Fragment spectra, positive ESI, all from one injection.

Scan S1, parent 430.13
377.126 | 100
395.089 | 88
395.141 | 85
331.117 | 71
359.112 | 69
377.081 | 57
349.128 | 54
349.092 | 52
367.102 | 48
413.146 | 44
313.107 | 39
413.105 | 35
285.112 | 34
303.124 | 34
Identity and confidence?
Reads as metal adduct ion. Retention time: 2.8 min.

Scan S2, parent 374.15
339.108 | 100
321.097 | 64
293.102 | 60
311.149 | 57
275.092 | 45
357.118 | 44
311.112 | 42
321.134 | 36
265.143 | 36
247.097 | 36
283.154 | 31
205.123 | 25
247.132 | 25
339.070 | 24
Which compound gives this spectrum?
Probably not a sample metabolite as such: calcium adduct ion, CaC15H28NO7+. Retention time: 2.7 min.

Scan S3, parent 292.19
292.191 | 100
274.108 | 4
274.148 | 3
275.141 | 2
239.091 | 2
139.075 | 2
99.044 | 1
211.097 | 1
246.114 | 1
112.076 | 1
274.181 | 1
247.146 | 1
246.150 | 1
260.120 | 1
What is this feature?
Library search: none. No formula scored well. Fragments with one fitting formula: 112.076 C6H10NO+, 99.044 C5H7O2+. Retention time: 2.7 min.

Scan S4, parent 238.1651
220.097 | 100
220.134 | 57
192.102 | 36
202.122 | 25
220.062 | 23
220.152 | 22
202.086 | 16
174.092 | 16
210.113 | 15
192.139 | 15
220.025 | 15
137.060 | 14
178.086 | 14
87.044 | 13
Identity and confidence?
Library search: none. No formula scored well. Retention time: 2.7 min.

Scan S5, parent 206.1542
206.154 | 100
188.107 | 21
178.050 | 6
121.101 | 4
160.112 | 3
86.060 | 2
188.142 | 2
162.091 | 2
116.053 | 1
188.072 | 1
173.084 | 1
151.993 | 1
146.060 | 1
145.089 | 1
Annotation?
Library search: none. No formula scored well. Fragments with one fitting formula: 160.112 C11H14N+, 121.101 C9H13+, 86.060 C4H8NO+. Retention time: 2.7 min.

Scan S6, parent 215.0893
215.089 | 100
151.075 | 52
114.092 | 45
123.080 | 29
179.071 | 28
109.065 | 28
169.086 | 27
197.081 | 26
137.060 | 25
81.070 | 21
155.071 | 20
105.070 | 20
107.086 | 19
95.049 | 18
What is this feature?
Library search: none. No formula scored well. Fragments with one fitting formula: 105.070 C8H9+. Retention time: 2.7 min.

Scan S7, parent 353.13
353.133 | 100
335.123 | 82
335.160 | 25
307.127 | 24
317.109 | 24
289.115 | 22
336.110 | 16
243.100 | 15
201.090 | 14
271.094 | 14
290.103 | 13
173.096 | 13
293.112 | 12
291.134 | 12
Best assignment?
Reads as metal adduct ion. Retention time: 2.6 min.

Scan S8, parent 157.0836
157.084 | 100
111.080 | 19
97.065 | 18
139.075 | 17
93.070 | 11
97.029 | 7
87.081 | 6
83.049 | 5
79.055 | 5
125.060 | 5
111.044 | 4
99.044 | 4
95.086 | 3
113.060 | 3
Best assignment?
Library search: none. No formula scored well. Fragments with one fitting formula: 113.060 C6H9O2+, 111.044 C6H7O2+, 99.044 C5H7O2+, 97.029 C5H5O2+, 87.081 C5H11O+, 83.049 C5H7O+. Retention time: 2.6 min.

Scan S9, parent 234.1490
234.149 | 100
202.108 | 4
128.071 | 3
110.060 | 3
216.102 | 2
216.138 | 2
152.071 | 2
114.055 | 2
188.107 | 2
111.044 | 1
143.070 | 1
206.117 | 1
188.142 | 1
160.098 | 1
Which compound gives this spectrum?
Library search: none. No formula scored well. Fragments with one fitting formula: 152.071 C8H10NO2+, 128.071 C6H10NO2+, 114.055 C5H8NO2+, 111.044 C6H7O2+, 110.060 C6H8NO+. Retention time: 2.6 min.

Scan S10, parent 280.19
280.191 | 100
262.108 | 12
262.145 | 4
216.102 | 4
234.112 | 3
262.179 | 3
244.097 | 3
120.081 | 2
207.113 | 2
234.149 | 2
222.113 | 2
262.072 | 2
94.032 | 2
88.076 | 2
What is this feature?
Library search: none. No formula scored well. Fragments with one fitting formula: 120.081 C8H10N+, 88.076 C4H10NO+. Retention time: 2.7 min.

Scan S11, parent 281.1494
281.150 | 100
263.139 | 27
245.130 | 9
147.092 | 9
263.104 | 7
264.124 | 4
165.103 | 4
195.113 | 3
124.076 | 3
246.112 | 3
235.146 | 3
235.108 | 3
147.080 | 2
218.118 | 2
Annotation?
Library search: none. No formula scored well. Fragments with one fitting formula: 165.103 C9H13N2O+, 147.092 C9H11N2+, 124.076 C7H10NO+. Retention time: 2.7 min.

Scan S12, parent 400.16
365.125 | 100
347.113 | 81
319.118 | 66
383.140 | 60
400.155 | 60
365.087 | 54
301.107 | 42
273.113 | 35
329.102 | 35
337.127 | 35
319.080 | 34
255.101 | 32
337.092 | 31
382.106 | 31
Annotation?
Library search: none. No formula scored well. Retention time: 2.8 min.

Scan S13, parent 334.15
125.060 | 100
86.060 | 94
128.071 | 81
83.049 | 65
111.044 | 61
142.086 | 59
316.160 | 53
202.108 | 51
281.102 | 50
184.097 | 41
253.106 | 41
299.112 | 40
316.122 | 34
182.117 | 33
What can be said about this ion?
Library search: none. No formula scored well. Fragments with one fitting formula: 142.086 C7H12NO2+, 128.071 C6H10NO2+, 125.060 C7H9O2+, 111.044 C6H7O2+, 86.060 C4H8NO+, 83.049 C5H7O+. Retention time: 2.7 min.

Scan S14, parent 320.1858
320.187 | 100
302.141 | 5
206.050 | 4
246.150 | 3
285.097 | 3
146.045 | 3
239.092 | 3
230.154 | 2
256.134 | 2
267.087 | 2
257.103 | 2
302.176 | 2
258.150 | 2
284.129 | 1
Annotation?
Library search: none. No formula scored well. Fragments with one fitting formula: 146.045 C5H8NO4+. Retention time: 2.6 min.

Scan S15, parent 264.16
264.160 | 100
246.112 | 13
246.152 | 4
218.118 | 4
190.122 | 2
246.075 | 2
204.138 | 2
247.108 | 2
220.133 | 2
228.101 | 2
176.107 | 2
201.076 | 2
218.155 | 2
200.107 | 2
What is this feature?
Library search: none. No formula scored well. Retention time: 2.6 min.

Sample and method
Source given for the study: environmental samples
Instrument: Q Exactive
Sample: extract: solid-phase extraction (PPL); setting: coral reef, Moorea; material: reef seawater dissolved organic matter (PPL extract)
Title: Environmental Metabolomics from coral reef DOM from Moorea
